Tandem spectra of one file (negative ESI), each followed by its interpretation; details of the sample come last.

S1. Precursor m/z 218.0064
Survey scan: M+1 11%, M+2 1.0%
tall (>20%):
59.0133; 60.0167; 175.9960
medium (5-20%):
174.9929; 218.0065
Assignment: Losses from the precursor: C2H2O to 175.9960. Small ions: 59.0133 C2H3O2-. RT = 30.0 min

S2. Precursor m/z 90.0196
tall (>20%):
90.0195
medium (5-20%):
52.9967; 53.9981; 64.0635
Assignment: Ion formula probably C2H4NO3-. RT = 28.0 min

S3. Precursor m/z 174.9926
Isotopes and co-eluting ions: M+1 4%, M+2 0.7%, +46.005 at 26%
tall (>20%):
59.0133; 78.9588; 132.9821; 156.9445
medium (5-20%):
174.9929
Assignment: Reads as inorganic or metal-containing ion. (p = 0.80). RT = 32.0 min

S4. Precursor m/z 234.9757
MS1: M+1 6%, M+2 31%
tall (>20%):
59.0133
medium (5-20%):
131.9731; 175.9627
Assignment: Small ions: 59.0133 C2H3O2-. Formula candidates: C6H4ClN2O6- (88% of fragment height). RT = 30.9 min

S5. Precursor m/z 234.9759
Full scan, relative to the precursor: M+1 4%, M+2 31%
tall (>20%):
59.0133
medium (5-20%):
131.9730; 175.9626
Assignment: Small ions: 59.0133 C2H3O2-. Formula candidates: C6H4ClN2O6- (94% of fragment height). RT = 27.6 min

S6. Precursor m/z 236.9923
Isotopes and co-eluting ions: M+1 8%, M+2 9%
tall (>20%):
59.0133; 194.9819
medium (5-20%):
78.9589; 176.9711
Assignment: Reads as inorganic or metal-containing ion. (p = 0.80). RT = 31.5 min

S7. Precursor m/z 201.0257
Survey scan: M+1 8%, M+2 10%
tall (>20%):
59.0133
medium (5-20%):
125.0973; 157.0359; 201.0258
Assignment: Small ions: 59.0133 C2H3O2-. RT = 34.9 min

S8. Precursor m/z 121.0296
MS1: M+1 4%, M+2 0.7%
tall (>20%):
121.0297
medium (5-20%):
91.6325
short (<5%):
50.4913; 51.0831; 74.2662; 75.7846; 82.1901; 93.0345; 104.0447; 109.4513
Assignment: Likely formula C7H6O2 ([M-H]-, ion C7H5O2-). RT = 30.0 min

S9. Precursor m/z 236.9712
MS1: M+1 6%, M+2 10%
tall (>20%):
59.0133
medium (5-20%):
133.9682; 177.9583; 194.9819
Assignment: Small ions: 59.0133 C2H3O2-. Formula candidates: C6H5O8S- (57% of fragment height). The first would be C6H6O8S as [M-H]-. RT = 25.2 min

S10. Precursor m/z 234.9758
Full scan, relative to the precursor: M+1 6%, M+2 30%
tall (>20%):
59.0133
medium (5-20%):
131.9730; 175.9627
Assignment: Small ions: 59.0133 C2H3O2-. Formula candidates: C6H4ClN2O6- (88% of fragment height). RT = 29.7 min

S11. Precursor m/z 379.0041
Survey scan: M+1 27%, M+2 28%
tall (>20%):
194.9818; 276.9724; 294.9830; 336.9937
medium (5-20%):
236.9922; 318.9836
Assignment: Reads as inorganic or metal-containing ion. (p = 0.80). RT = 27.7 min

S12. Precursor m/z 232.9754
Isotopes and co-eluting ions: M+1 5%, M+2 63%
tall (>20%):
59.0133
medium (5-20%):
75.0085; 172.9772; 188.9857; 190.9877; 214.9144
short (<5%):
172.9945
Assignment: Small ions: 75.0085 C2H3O3-, 59.0133 C2H3O2-. RT = 29.3 min

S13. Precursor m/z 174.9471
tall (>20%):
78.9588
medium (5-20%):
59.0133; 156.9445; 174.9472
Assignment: Reads as inorganic or metal-containing ion. (p = 0.80). RT = 25.1 min

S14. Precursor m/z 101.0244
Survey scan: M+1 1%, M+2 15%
tall (>20%):
57.0340 [C3H5O- (loss of CO2)]; 101.0245 [precursor]
medium (5-20%):
50.9171; 54.0509; 54.9085; 60.0040; 68.9978 [C3HO2- (loss of CH4O)]; 73.0291 [C3H5O2- (loss of CO)]
Assignment: The ion is C4H5O3-. A better scan would help confirm this. (p = 0.98). RT = 35.2 min

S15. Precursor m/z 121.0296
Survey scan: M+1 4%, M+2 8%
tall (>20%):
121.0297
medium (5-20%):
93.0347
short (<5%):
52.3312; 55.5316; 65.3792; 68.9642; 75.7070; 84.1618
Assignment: Likely formula C7H6O2 ([M-H]-, ion C7H5O2-). RT = 23.9 min

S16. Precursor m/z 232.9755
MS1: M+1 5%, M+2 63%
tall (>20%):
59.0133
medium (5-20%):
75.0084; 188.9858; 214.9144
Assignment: Small ions: 75.0084 C2H3O3-, 59.0133 C2H3O2-. RT = 32.9 min

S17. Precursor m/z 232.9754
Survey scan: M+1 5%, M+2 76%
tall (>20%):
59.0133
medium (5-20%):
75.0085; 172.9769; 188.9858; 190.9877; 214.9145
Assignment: Small ions: 75.0085 C2H3O3-, 59.0133 C2H3O2-. RT = 30.8 min

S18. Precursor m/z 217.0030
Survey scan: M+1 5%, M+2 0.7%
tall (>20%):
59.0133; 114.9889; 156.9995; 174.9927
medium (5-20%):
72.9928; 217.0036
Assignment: Losses from the precursor: C2H2O to 174.9927. Small ions: 72.9928 C2HO3-, 59.0133 C2H3O2-. RT = 27.6 min

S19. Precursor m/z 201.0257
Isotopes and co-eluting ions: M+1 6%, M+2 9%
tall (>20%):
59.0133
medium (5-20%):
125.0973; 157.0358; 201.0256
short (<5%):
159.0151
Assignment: Small ions: 59.0133 C2H3O2-. RT = 36.2 min

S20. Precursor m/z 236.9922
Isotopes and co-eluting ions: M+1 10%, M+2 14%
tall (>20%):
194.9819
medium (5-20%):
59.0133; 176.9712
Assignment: Reads as inorganic or metal-containing ion. (p = 0.80). RT = 27.9 min

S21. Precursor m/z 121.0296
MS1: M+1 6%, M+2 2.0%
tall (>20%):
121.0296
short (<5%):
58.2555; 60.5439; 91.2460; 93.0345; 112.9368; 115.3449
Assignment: The ion is C7H5O2-. A better scan would help confirm this. RT = 29.0 min

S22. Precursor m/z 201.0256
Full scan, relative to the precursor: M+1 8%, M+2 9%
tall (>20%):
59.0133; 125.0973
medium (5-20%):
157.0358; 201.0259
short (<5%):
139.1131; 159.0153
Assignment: No annotation. RT = 37.1 min

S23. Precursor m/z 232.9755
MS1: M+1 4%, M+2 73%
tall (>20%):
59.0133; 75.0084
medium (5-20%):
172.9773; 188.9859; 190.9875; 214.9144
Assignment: Small ions: 75.0084 C2H3O3-, 59.0133 C2H3O2-. RT = 30.2 min

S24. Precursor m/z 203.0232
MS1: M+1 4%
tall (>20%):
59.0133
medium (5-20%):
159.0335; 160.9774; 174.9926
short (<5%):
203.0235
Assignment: Losses from the precursor: C2H4 to 174.9926. Small ions: 59.0133 C2H3O2-. Formula candidates: C6H8N2O4P- (63% of fragment height); C4H11O7S- (42% of fragment height). RT = 31.1 min

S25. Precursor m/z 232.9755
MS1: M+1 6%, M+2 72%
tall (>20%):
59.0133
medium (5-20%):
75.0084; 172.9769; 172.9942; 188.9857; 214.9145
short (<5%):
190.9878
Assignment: Small ions: 75.0084 C2H3O3-, 59.0133 C2H3O2-. RT = 28.9 min

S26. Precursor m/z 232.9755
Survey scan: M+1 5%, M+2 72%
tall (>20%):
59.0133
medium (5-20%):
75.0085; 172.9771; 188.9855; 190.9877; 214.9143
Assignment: Small ions: 75.0085 C2H3O3-, 59.0133 C2H3O2-. RT = 31.9 min

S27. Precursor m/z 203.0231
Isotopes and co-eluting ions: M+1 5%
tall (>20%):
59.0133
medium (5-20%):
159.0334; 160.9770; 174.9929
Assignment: Losses from the precursor: C2H4 to 174.9929. Small ions: 59.0133 C2H3O2-. Formula candidates: C7H8ClN2O3- (52% of fragment height). RT = 31.7 min

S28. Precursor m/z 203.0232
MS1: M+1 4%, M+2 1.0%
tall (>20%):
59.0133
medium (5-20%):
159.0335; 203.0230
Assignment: Small ions: 59.0133 C2H3O2-. Formula candidates: C6H8N2O4P- (82% of fragment height); C4H11O7S- (57% of fragment height). RT = 27.7 min

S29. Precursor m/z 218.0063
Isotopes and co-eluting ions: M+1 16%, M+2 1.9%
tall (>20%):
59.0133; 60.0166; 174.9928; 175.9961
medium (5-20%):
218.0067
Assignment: Losses from the precursor: C2H2O to 175.9961. Small ions: 59.0133 C2H3O2-. RT = 31.4 min

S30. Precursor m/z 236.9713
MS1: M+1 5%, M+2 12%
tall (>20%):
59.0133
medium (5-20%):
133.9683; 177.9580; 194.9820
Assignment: Small ions: 59.0133 C2H3O2-. Formula candidates: C6H5O8S- (76% of fragment height). The first would be C6H6O8S as [M-H]-. RT = 24.0 min

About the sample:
Organism or sample type: Mus musculus
MS platform: Thermo Exactive Plus Orbitrap
Preparation in this study: BMDMs stimulated 9 h, harvested in cold saline; three-phase chloroform/methanol/water extraction, aqueous phase dried; HILIC amide column, Q Exactive Orbitrap, positive and negative mode, data-dependent MS2.
Method: HILIC, negative mode
Material: bone marrow-derived macrophages
Treatment: medium control (no LPS, complete medium)
Genotype: wild type
Time: 9 h
Title: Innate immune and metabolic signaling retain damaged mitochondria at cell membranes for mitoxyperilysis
